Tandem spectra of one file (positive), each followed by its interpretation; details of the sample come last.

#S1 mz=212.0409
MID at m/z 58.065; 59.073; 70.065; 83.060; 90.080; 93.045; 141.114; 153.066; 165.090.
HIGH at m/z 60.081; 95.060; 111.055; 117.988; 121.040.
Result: Small ions: 60.081 C3H10N+, 58.065 C3H8N+. It comes off at 44 s.

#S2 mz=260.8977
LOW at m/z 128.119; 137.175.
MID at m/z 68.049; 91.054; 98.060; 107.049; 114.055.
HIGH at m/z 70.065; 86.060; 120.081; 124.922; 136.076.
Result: Unknown. It comes off at 44 s.

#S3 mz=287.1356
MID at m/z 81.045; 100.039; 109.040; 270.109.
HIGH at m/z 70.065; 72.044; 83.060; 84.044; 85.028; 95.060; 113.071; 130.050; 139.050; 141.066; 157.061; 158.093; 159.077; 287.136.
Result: Losses from the precursor: NH3 to 270.109, C5H7NO3 to 158.093. Small ions: 159.077 C6H11N2O3+, 157.061 C6H9N2O3+, 141.066 C6H9N2O2+, 139.050 C6H7N2O2+, 130.050 C5H8NO3+, 113.071 C5H9N2O+, 109.040 C5H5N2O+, 100.039 C4H6NO2+, 95.060 C5H7N2+, 85.028 C4H5O2+, 84.044 C4H6NO+, 83.060 C4H7N2+, 81.045 C4H5N2+, 72.044 C3H6NO+, 70.065 C4H8N+. Commonly read as 84.044 (glutamate or glutamine fragment), 70.065 (proline immonium), though other structures fit. It comes off at 49 s.

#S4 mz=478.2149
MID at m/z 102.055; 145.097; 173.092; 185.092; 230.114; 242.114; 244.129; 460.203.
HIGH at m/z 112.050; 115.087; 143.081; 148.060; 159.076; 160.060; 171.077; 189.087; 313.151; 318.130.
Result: Likely formula C18H31N5O10 ([M+H]+, ion C18H32N5O10+). (p = 0.81). It comes off at 50 s.
Peak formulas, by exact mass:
- m/z 102.055 C4H8NO2+
- m/z 112.050 C4H6N3O+
- m/z 115.087 C5H11N2O+
- m/z 143.081 C6H11N2O2+
- m/z 145.097 C6H13N2O2+
- m/z 148.060 C5H10NO4+
- m/z 159.076 C6H11N2O3+
- m/z 160.060 C6H10NO4+
- m/z 171.077 C7H11N2O3+
- m/z 173.092 C7H13N2O3+
- m/z 185.092 C8H13N2O3+
- m/z 189.087 C7H13N2O4+
- m/z 230.114 C9H16N3O4+
- m/z 242.114 C10H16N3O4+
- m/z 244.129 C10H18N3O4+
- m/z 313.151 C13H21N4O5+
- m/z 318.130 C12H20N3O7+
- m/z 460.203 C18H30N5O9+ loss of H2O

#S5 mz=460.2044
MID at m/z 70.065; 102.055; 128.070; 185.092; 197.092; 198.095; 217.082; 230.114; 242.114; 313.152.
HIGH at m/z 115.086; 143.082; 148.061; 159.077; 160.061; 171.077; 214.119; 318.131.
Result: Best ion formula, uncertain: C18H30N5O9+. Another ion of the same compound would help confirm this. (p = 0.79). It comes off at 50 s.
Peak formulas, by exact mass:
- m/z 70.065 C4H8N+
- m/z 102.055 C4H8NO2+
- m/z 115.086 C5H11N2O+
- m/z 128.070 C6H10NO2+
- m/z 143.082 C6H11N2O2+
- m/z 159.077 C6H11N2O3+
- m/z 160.061 C6H10NO4+
- m/z 171.077 C7H11N2O3+
- m/z 185.092 C8H13N2O3+
- m/z 197.092 C9H13N2O3+
- m/z 217.082 C8H13N2O5+
- m/z 242.114 C10H16N3O4+

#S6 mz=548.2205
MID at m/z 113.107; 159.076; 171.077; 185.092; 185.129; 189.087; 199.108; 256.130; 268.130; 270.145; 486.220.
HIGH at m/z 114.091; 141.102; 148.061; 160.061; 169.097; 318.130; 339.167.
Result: Likely formula C21H33N5O12 ([M+H]+, ion C21H34N5O12+). (p = 0.77). It comes off at 51 s.
Peak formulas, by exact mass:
- m/z 113.107 C6H13N2+
- m/z 114.091 C6H12NO+
- m/z 141.102 C7H13N2O+
- m/z 148.061 C5H10NO4+
- m/z 159.076 C6H11N2O3+
- m/z 160.061 C6H10NO4+
- m/z 169.097 C8H13N2O2+
- m/z 171.077 C7H11N2O3+
- m/z 185.092 C8H13N2O3+
- m/z 185.129 C9H17N2O2+
- m/z 189.087 C7H13N2O4+
- m/z 199.108 C9H15N2O3+
- m/z 256.130 C11H18N3O4+
- m/z 268.130 C12H18N3O4+
- m/z 270.145 C12H20N3O4+
- m/z 486.220 C20H32N5O9+ loss of CH2O3

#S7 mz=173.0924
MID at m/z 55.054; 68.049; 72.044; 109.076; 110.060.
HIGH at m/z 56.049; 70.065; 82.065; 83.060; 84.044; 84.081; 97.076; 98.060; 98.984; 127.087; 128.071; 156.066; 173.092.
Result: Ion formula C7H13N2O3+; adduct and structure open. (p = 0.98). It comes off at 51 s.
Peak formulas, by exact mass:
- m/z 55.054 C4H7+
- m/z 56.049 C3H6N+
- m/z 68.049 C4H6N+
- m/z 70.065 C4H8N+
- m/z 72.044 C3H6NO+
- m/z 82.065 C5H8N+ loss of C2H5NO3
- m/z 83.060 C4H7N2+ loss of C3H6O3
- m/z 84.044 C4H6NO+ loss of C3H7NO2
- m/z 84.081 C5H10N+ loss of C2H3NO3
- m/z 97.076 C5H9N2+ loss of C2H4O3
- m/z 98.060 C5H8NO+ loss of C2H5NO2
- m/z 109.076 C6H9N2+ loss of CH2O2 + H2O
- m/z 110.060 C6H8NO+ loss of CH5NO2
- m/z 127.087 C6H11N2O+ loss of CH2O2
- m/z 128.071 C6H10NO2+ loss of CH3NO
- m/z 156.066 C7H10NO3+ loss of NH3
- m/z 173.092 precursor

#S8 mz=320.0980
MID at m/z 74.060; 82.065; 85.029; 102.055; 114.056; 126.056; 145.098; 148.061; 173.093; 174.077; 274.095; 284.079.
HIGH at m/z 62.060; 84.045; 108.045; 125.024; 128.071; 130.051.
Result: Best ion formula, uncertain: C12H18NO9+. Another ion of the same compound would help confirm this. (p = 0.57). It comes off at 51 s.
Peak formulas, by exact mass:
- m/z 62.060 C2H8NO+
- m/z 74.060 C3H8NO+
- m/z 82.065 C5H8N+
- m/z 84.045 C4H6NO+
- m/z 85.029 C4H5O2+
- m/z 102.055 C4H8NO2+
- m/z 108.045 C6H6NO+
- m/z 114.056 C5H8NO2+
- m/z 125.024 C6H5O3+
- m/z 126.056 C6H8NO2+
- m/z 128.071 C6H10NO2+
- m/z 130.051 C5H8NO3+

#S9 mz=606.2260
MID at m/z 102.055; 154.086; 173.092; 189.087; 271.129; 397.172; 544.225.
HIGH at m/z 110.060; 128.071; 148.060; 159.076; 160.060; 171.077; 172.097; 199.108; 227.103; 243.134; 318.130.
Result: Small ions: 173.092 C7H13N2O3+, 172.097 C8H14NO3+, 171.077 C7H11N2O3+, 160.060 C6H10NO4+, 159.076 C6H11N2O3+, 154.086 C8H12NO2+, 148.060 C5H10NO4+, 128.071 C6H10NO2+, 110.060 C6H8NO+, 102.055 C4H8NO2+. Tentative formulas, best first: C23H36N5O14+ (97% of fragment height). It comes off at 52 s.

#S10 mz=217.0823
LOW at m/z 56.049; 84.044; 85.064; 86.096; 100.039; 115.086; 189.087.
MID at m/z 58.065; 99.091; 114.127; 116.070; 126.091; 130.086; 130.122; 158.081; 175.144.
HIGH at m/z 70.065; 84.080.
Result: Best ion formula, uncertain: C8H13N2O5+. (p = 0.63). It comes off at 52 s.
Peak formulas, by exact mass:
- m/z 56.049 C3H6N+
- m/z 58.065 C3H8N+
- m/z 70.065 C4H8N+
- m/z 84.080 C5H10N+
- m/z 86.096 C5H12N+
- m/z 99.091 C5H11N2+
- m/z 100.039 C4H6NO2+
- m/z 116.070 C5H10NO2+
- m/z 126.091 C7H12NO+ loss of CHNO4
- m/z 130.086 C6H12NO2+ loss of C2HNO3
- m/z 158.081 C7H12NO3+ loss of CHNO2

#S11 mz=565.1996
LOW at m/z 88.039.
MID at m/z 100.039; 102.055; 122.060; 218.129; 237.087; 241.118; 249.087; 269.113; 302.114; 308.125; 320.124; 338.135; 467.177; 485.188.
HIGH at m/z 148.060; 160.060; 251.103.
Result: Best ion formula, uncertain: C21H33N4O14+. (p = 0.56). It comes off at 53 s.
Peak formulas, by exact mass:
- m/z 88.039 C3H6NO2+
- m/z 100.039 C4H6NO2+
- m/z 102.055 C4H8NO2+
- m/z 122.060 C7H8NO+
- m/z 148.060 C5H10NO4+
- m/z 160.060 C6H10NO4+
- m/z 218.129 C12H16N3O+
- m/z 237.087 C11H13N2O4+
- m/z 241.118 C11H17N2O4+
- m/z 249.087 C12H13N2O4+
- m/z 251.103 C12H15N2O4+
- m/z 269.113 C12H17N2O5+
- m/z 302.114 C15H16N3O4+
- m/z 308.125 C14H18N3O5+
- m/z 320.124 C15H18N3O5+
- m/z 338.135 C15H20N3O6+
- m/z 467.177 C20H27N4O9+ loss of CH6O5
- m/z 485.188 C20H29N4O10+ loss of CH4O4

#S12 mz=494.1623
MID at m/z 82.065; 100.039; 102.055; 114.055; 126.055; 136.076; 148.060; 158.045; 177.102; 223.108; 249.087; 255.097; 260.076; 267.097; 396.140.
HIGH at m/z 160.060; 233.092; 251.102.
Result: Best ion formula, uncertain: C18H28N3O13+. (p = 0.59). It comes off at 53 s.
Peak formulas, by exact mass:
- m/z 82.065 C5H8N+
- m/z 100.039 C4H6NO2+
- m/z 102.055 C4H8NO2+
- m/z 114.055 C5H8NO2+
- m/z 126.055 C6H8NO2+
- m/z 136.076 C8H10NO+
- m/z 148.060 C5H10NO4+
- m/z 158.045 C6H8NO4+
- m/z 160.060 C6H10NO4+
- m/z 177.102 C10H13N2O+
- m/z 223.108 C11H15N2O3+
- m/z 233.092 C12H13N2O3+
- m/z 249.087 C12H13N2O4+
- m/z 251.102 C12H15N2O4+
- m/z 255.097 C11H15N2O5+
- m/z 260.076 C10H14NO7+
- m/z 267.097 C12H15N2O5+
- m/z 396.140 C17H22N3O8+ loss of CH6O5

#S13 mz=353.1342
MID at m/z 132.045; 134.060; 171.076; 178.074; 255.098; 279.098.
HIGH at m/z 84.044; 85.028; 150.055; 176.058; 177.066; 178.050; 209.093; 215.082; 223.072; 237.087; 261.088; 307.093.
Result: Losses from the precursor: C8H13NO5 to 150.055. Small ions: 171.076 C7H11N2O3+, 85.028 C4H5O2+, 84.044 C4H6NO+. Commonly read as 84.044 (glutamate or glutamine fragment), though other structures fit. It comes off at 56 s.

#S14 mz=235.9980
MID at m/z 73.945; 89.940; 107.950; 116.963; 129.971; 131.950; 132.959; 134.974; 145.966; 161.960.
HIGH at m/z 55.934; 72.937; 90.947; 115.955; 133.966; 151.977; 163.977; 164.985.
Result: Reads as inorganic or metal-containing ion. (p = 0.80). It comes off at 62 s.

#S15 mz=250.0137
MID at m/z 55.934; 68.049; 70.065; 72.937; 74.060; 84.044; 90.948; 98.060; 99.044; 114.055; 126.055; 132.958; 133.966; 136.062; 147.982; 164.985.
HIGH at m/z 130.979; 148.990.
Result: Reads as inorganic or metal-containing ion. (p = 0.80). It comes off at 63 s.

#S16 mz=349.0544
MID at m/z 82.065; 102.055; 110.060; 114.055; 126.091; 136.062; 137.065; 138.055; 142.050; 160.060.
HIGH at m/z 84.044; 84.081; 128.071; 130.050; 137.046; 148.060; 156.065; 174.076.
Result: Tentative formulas, best first: C10H14N4O8P+ (89% of fragment height). If right, neutral C10H13N4O8P, [M+H]+. If C10H14N4O8P+: fragments: 174.076 C7H12NO4+, 160.060 C6H10NO4+, 156.065 C7H10NO3+, 148.060 C5H10NO4+, 142.050 C6H8NO3+, 138.055 C7H8NO2+, 137.046 C5H5N4O+, 130.050 C5H8NO3+, 128.071 C6H10NO2+, 126.091 C7H12NO+, 114.055 C5H8NO2+, 110.060 C6H8NO+, 102.055 C4H8NO2+, 84.081 C5H10N+, 84.044 C4H6NO+, 82.065 C5H8N+. It comes off at 66 s.

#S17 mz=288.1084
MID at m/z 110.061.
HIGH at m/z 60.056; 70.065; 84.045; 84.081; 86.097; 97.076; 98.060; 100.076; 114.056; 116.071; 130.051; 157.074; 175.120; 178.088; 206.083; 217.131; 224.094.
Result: Likely formula C12H17NO7 ([M+H]+, ion C12H18NO7+). A better scan would help confirm this. (p = 0.77). It comes off at 66 s.
Peak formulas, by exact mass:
- m/z 70.065 C4H8N+
- m/z 84.045 C4H6NO+
- m/z 84.081 C5H10N+
- m/z 86.097 C5H12N+
- m/z 98.060 C5H8NO+
- m/z 100.076 C5H10NO+
- m/z 110.061 C6H8NO+
- m/z 114.056 C5H8NO2+
- m/z 116.071 C5H10NO2+
- m/z 130.051 C5H8NO3+

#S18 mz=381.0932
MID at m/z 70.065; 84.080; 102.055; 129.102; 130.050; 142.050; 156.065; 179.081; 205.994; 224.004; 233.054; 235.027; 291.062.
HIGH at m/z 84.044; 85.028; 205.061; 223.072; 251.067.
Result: Losses from the precursor: C6H8O6 to 205.061. Tentative formulas, best first: C16H17N2O9+ (90% of fragment height). If right, neutral C16H16N2O9, [M+H]+. If C16H17N2O9+: main product ions: 251.067 C11H11N2O5+, 224.004 C5H6NO9+, 223.072 C10H11N2O4+, 205.994 C5H4NO8+, 205.061 C10H9N2O3+, 179.081 C9H11N2O2+, 156.065 C7H10NO3+, 142.050 C6H8NO3+, 130.050 C5H8NO3+, 102.055 C4H8NO2+, 85.028 C4H5O2+, 84.080 C5H10N+, 84.044 C4H6NO+, 70.065 C4H8N+. It comes off at 67 s.

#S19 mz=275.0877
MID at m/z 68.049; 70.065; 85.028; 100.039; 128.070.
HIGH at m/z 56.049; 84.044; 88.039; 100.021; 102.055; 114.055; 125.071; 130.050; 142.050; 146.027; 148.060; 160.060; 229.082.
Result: Likely formula C10H14N2O7 ([M+H]+, ion C10H15N2O7+). Class: Carboxylic acids and derivatives. (p = 0.75). It comes off at 67 s.
Peak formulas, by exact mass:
- m/z 56.049 C3H6N+
- m/z 68.049 C4H6N+
- m/z 70.065 C4H8N+
- m/z 84.044 C4H6NO+
- m/z 85.028 C4H5O2+
- m/z 88.039 C3H6NO2+
- m/z 100.039 C4H6NO2+
- m/z 102.055 C4H8NO2+
- m/z 114.055 C5H8NO2+
- m/z 125.071 C6H9N2O+
- m/z 128.070 C6H10NO2+
- m/z 130.050 C5H8NO3+
- m/z 142.050 C6H8NO3+
- m/z 148.060 C5H10NO4+
- m/z 160.060 C6H10NO4+
- m/z 229.082 C9H13N2O5+ loss of CH2O2

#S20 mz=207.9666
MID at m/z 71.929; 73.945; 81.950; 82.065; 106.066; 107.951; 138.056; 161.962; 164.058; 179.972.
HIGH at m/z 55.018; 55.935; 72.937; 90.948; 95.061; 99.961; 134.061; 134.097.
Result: Reads as inorganic or metal-containing ion. (p = 0.80). It comes off at 70 s.

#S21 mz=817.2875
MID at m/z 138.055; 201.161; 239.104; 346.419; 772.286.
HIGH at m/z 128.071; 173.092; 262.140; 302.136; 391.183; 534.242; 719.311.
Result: Losses from the precursor: H3PO4 to 719.311. Small ions: 173.092 C7H13N2O3+, 138.055 C7H8NO2+, 128.071 C6H10NO2+. It comes off at 70 s.

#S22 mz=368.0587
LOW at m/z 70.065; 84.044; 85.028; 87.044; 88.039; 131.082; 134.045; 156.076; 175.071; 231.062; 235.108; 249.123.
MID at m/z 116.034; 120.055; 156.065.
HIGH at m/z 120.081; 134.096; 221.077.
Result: Small ions: 156.065 C7H10NO3+, 134.096 C9H12N+, 120.081 C8H10N+, 120.055 C6H6N3+, 116.034 C4H6NO3+. Commonly read as 120.081 (phenylalanine immonium), though other structures fit. Tentative formulas, best first: C11H18N3O7S2+ (91% of fragment height). It comes off at 71 s.

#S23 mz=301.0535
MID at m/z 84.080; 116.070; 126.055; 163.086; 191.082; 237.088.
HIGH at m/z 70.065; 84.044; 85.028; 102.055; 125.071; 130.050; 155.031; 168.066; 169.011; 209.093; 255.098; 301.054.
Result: Losses from the precursor: C5H8O4 to 169.011. Small ions: 130.050 C5H8NO3+, 126.055 C6H8NO2+, 85.028 C4H5O2+, 84.080 C5H10N+, 84.044 C4H6NO+, 70.065 C4H8N+. Commonly read as 84.080 (lysine or pipecolate immonium), 84.044 (glutamate or glutamine fragment), 70.065 (proline immonium), though other structures fit. It comes off at 71 s.

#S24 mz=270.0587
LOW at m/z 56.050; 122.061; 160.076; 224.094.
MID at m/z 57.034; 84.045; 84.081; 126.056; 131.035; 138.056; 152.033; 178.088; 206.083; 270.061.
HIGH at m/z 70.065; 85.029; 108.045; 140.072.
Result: Best ion formula, uncertain: C9H13NNaO7+. Another ion of the same compound would help confirm this. (p = 0.85). It comes off at 72 s.
Peak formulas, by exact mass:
- m/z 56.050 C3H6N+
- m/z 57.034 C3H5O+
- m/z 70.065 C4H8N+
- m/z 84.045 C4H6NO+
- m/z 84.081 C5H10N+
- m/z 85.029 C4H5O2+
- m/z 108.045 C6H6NO+
- m/z 122.061 C7H8NO+
- m/z 126.056 C6H8NO2+
- m/z 131.035 C5H7O4+

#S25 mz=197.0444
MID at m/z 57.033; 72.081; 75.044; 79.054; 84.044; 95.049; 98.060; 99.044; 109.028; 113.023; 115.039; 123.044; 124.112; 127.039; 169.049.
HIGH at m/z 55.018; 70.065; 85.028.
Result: Losses from the precursor: CO to 169.049. Small ions: 169.049 C8H9O4+, 127.039 C6H7O3+, 123.044 C7H7O2+, 115.039 C5H7O3+, 113.023 C5H5O3+, 109.028 C6H5O2+, 99.044 C5H7O2+, 95.049 C6H7O+, 85.028 C4H5O2+, 79.054 C6H7+, 75.044 C3H7O2+, 57.033 C3H5O+, 55.018 C3H3O+. It comes off at 72 s.

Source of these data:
Organism: Amycolatopsis japonicum
Instrument: Orbitrap ID-X
Preparation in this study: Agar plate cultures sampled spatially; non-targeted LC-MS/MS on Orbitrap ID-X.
Setting: agar plate
Dataset: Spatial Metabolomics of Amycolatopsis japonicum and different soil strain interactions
